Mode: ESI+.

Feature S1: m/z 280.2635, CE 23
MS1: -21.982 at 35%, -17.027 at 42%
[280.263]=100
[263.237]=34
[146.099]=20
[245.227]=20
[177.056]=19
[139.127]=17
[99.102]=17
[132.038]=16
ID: The ion is C18H34NO+. Observed at 211 s.

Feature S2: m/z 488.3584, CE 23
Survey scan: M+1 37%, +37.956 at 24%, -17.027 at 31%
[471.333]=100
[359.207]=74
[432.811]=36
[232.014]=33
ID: Tentative composition C26H50NO7+. This scan alone may not settle the call. Observed at 212 s.

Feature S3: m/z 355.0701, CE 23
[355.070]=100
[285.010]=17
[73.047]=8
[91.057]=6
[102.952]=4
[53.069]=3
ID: Reads as siloxane background ion. This scan alone may not settle the call. (p = 0.93). Observed at 212 s.

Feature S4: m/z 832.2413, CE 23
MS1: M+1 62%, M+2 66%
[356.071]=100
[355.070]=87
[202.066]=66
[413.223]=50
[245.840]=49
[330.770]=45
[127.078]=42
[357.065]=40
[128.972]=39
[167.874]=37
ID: Reads as siloxane background ion. This scan alone may not settle the call. (p = 0.93). Observed at 212 s.

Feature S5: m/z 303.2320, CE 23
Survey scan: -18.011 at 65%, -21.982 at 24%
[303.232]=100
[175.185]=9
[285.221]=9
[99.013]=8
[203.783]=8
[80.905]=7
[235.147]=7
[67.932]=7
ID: Tentative composition C20H31O2+. Observed at 212 s.

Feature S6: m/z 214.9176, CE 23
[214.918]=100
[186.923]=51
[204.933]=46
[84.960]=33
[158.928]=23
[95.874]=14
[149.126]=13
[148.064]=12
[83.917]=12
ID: Reads as inorganic or metal-containing ion. (p = 0.80). Observed at 213 s.

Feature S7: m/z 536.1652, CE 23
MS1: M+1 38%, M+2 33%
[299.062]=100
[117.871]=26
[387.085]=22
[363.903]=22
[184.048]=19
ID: Reads as siloxane background ion. This scan alone may not settle the call. (p = 0.93). Observed at 213 s.

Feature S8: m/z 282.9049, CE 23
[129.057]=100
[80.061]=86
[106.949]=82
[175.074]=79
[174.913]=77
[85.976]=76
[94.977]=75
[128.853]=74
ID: Reads as inorganic or metal-containing ion. (p = 0.65) The spectrum may be mixed. Observed at 213 s.

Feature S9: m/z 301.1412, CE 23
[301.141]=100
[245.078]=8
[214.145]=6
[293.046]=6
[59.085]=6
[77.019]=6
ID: Tentative composition C16H22NaO4+. The spectrum may be mixed. Observed at 213 s.

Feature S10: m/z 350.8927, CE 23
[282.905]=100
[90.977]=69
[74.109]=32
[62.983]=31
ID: Reads as inorganic or metal-containing ion. (p = 0.65) The spectrum may be mixed. Observed at 213 s.

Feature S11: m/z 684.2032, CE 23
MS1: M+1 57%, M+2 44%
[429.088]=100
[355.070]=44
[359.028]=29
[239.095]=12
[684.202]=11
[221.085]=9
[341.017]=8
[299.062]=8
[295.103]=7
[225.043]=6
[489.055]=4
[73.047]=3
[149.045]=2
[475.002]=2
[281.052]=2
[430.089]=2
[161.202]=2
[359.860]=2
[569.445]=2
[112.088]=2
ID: Reads as siloxane background ion. (p = 0.95). Observed at 214 s.

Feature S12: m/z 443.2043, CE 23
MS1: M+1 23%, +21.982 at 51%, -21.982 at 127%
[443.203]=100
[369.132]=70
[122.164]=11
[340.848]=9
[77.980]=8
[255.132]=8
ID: Tentative composition C23H32NaO7+. This scan alone may not settle the call. (p = 0.70). Observed at 214 s.
Annotated peaks: 369.132 C19H22NaO6+ (C4H10O lost); 443.203 C23H32NaO7+ (precursor)
Ranked candidates for C23H32O7 [M+Na]+: CC(C)COC(=O)C1C(=O)CC(C)(O)C(C(=O)OCC(C)C)C1c1ccc(O)cc1 13%; CC(C)COC(=O)C1C(=O)CC(C)(O)C(C(=O)OCC(C)C)C1c1cccc(O)c1 4%; something else 83%

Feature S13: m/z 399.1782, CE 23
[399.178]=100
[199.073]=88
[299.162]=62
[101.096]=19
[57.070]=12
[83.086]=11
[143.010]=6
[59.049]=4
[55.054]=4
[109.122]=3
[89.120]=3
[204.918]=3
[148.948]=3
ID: Tentative composition C21H28NaO6+. This scan alone may not settle the call. (p = 0.70) The spectrum may be mixed. Observed at 214 s.
Annotated peaks: 55.054 C4H7+; 57.070 C4H9+; 59.049 C3H7O+; 83.086 C6H11+; 101.096 C6H13O+; 143.010 C7H4NaO2+; 199.073 C11H12NaO2+; 299.162 C17H24NaO3+ (C4H4O3 lost); 399.178 C21H28NaO6+ (precursor)

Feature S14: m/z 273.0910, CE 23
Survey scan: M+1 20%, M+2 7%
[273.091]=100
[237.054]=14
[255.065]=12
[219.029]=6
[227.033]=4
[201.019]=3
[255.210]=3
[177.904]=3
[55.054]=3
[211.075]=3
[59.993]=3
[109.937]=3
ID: Tentative composition C19H13O2+. This scan alone may not settle the call. Observed at 215 s.

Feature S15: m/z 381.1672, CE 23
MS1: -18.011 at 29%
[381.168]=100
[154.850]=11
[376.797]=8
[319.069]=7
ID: Tentative composition C21H26NaO5+. Another ion of the same compound would help confirm this. Observed at 216 s.

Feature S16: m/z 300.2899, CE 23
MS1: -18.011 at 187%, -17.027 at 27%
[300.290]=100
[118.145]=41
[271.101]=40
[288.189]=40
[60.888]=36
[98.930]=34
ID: Tentative composition C18H38NO2+. Observed at 217 s.

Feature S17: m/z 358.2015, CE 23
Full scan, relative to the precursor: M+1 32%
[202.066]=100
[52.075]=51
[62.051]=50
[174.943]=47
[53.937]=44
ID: Tentative composition C21H28NO4+. This scan alone may not settle the call. Much of the strong signal is not assigned to this ion. Observed at 217 s.

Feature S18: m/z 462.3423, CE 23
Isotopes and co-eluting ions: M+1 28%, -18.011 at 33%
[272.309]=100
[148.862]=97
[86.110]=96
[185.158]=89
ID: Tentative composition C24H48NO7+. Observed at 217 s.

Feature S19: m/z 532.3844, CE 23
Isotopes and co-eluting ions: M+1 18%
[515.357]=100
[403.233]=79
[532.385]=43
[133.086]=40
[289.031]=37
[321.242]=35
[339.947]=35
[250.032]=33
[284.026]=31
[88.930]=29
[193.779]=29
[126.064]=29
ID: The ion is C28H54NO8+. This scan alone may not settle the call. Observed at 218 s.

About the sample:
Organism or sample type: Homo sapiens
Mass spectrometer: Thermo Orbitrap Exploris 240
Preparation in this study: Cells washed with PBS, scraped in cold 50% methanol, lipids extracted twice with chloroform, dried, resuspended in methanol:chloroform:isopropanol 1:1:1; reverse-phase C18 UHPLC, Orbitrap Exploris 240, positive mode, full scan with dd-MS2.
Sample metadata: material: cultured fibroblast cells; strain: HFF-hTERT fibroblasts; time: 72 hours post infection; treatment: HCMV infection (TB40/E-GFP); chromatography: Reversed phase; Phenomenex Kinetex C18 (100 x 2.1mm,2.6um)
Study: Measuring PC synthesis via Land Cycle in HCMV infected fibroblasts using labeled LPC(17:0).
